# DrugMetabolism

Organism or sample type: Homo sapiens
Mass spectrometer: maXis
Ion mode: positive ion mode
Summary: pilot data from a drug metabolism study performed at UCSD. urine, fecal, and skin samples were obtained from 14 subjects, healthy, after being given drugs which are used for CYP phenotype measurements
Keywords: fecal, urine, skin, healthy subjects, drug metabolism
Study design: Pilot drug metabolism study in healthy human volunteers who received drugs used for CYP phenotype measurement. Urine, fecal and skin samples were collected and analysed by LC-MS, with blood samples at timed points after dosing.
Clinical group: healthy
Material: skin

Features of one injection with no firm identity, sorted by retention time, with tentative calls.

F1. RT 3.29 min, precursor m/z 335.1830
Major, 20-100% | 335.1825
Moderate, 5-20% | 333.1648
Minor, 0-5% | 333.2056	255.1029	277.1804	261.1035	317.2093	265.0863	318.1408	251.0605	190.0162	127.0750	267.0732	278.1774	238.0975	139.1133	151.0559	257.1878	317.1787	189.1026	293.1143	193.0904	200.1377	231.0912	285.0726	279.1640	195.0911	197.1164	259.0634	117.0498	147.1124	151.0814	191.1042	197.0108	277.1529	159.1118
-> Ion formula probably C17H28NaO5+. This ion alone may not settle the call.

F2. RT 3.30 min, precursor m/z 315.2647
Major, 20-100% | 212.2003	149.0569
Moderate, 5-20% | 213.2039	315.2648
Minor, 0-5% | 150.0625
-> Tentatively carboxymethyl-[3-(decanoylamino)propyl]-dimethylazanium, CCCCCCCCCC(=O)NCCC[N+](C)(C)CC(=O)O (C17H34N2O3, [M+H]+). A better scan would help confirm this. Confidence 0.68.
Ranked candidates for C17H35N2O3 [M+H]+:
- carboxymethyl-[3-(decanoylamino)propyl]-dimethylazanium, CCCCCCCCCC(=O)NCCC[N+](C)(C)CC(=O)O 68%
- none of these 32%
Assigned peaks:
- 212.2003: C13H26NO+
- 315.2648: precursor

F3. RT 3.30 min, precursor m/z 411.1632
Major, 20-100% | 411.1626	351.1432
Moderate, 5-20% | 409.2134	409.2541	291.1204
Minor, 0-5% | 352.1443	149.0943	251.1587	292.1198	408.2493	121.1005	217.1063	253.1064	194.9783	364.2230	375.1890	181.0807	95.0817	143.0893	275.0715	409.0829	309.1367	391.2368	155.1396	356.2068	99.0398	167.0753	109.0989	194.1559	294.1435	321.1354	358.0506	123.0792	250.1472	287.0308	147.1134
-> Ion formula probably C18H28NaO9+. A better scan would help confirm this. Confidence 0.75.
Assigned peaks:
- 99.0398: C3H8NaO2+
- 121.1005: C9H13+
- 194.9783: C4H3O9+
- 217.1063: C10H17O5+
- 251.1587: C13H24NaO3+
- 253.1064: C13H17O5+
- 275.0715: C9H16NaO8+
- 411.1626: precursor

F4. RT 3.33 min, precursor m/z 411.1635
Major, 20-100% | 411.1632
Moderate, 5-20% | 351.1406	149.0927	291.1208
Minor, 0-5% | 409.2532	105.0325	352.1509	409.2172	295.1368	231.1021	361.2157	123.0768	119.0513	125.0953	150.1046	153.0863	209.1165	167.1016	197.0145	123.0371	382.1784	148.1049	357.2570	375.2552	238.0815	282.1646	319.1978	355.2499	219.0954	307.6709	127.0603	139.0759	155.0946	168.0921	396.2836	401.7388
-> Ion formula probably C18H28NaO9+. A better scan would help confirm this. Confidence 0.75.
Assigned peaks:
- 105.0325: C7H5O+
- 123.0768: C6H12NaO+
- 125.0953: C8H13O+
- 139.0759: C8H11O2+
- 149.0927: C8H14NaO+
- 153.0863: C7H14NaO2+
- 209.1165: C12H17O3+
- 295.1368: C12H23O8+
- 351.1406: C16H24NaO7+ loss of C2H4O2
- 411.1632: precursor

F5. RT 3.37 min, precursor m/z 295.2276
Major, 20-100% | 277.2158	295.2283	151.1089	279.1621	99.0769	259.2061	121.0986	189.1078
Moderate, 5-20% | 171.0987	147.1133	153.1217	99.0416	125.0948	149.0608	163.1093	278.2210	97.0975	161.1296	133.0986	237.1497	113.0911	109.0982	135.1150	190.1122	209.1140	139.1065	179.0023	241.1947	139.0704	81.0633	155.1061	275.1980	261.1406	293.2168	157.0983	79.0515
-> Ion formula C18H31O3+; adduct and structure open.

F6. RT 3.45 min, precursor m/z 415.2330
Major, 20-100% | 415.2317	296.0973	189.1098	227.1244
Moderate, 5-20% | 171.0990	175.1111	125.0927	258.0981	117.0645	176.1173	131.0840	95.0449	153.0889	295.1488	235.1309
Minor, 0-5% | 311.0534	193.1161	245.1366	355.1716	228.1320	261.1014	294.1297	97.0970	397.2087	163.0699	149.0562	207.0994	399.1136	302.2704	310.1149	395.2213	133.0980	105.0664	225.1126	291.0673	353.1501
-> Ion formula C21H35O8+; adduct and structure open. This ion alone may not settle the call. Confidence 0.93.
Assigned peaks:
- 131.0840: C10H11+
- 153.0889: C9H13O2+
- 171.0990: C9H15O3+
- 175.1111: C12H15O+
- 189.1098: C9H17O4+
- 207.0994: C12H15O3+
- 225.1126: C12H17O4+
- 227.1244: C12H19O4+
- 235.1309: C14H19O3+
- 245.1366: C12H21O5+
- 355.1716: C18H27O7+ loss of C3H8O
- 415.2317: precursor

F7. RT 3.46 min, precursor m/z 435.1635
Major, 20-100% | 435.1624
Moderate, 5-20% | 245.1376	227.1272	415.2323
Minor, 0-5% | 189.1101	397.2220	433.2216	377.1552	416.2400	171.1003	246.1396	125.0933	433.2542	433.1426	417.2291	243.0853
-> Ion formula probably C20H28NaO9+. A better scan would help confirm this. Confidence 0.73.
Assigned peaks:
- 125.0933: C6H14NaO+
- 171.1003: C9H15O3+
- 189.1101: C9H17O4+
- 227.1272: C12H19O4+
- 245.1376: C12H21O5+
- 435.1624: precursor

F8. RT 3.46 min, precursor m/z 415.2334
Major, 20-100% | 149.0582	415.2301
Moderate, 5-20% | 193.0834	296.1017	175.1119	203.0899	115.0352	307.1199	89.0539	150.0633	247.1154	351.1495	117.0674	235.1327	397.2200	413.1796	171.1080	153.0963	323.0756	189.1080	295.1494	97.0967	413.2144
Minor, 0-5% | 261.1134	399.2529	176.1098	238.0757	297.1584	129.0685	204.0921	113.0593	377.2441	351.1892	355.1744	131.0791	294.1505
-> Ion formula C21H35O8+; adduct and structure open. A better scan would help confirm this. Confidence 0.93.
Assigned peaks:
- 113.0593: C6H9O2+
- 129.0685: C10H9+
- 149.0582: C9H9O2+
- 175.1119: C12H15O+
- 193.0834: C11H13O3+
- 203.0899: C9H15O5+
- 235.1327: C14H19O3+
- 247.1154: C11H19O6+
- 397.2200: C21H33O7+ loss of H2O
- 415.2301: precursor
